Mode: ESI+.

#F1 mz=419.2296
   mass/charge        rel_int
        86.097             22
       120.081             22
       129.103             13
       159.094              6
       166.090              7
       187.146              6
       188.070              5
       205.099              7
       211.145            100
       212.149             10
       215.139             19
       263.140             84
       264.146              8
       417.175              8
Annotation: Likely formula C21H30N4O5 ([M+H]+, ion C21H31N4O5+). (p = 0.71). RT 2.6 min.
Annotated peaks: 86.097 C5H12N+; 120.081 C8H10N+; 129.103 C6H13N2O+; 211.145 C11H19N2O2+; 215.139 C10H19N2O3+; 263.140 C14H19N2O3+ (loss of C7H12N2O2)

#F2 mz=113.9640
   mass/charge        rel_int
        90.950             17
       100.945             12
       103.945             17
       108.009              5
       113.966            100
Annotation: Reads as inorganic or metal-containing ion. (p = 0.65). RT 5.2 min.

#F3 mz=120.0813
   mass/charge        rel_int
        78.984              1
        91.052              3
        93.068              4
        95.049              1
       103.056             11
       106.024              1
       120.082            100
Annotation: Composition C8H10N+; not identified further. This scan alone may not settle the call. RT 3.0 min.

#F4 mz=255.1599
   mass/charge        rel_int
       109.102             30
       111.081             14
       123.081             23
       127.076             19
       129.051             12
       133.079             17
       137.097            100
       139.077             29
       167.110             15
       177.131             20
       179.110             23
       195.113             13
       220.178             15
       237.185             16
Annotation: Composition C14H23O4+; not identified further. This scan alone may not settle the call. Much of the strong signal is not assigned to this ion. RT 9.9 min.

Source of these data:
Species: Eggerthella lenta
Acquired on: maXis
Preparation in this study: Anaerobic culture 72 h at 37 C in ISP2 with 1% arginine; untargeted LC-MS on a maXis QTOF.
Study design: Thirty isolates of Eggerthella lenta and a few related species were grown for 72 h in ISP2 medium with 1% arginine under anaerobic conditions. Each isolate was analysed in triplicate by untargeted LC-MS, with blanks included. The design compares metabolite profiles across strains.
Sample: medium: ISP2 with 1% arginine; method: maXis; time: 72 h; setting: anaerobic, 37 C; strain: 22C
Study: UCSF E lenta cultures of 30 isolates
Keywords: culture
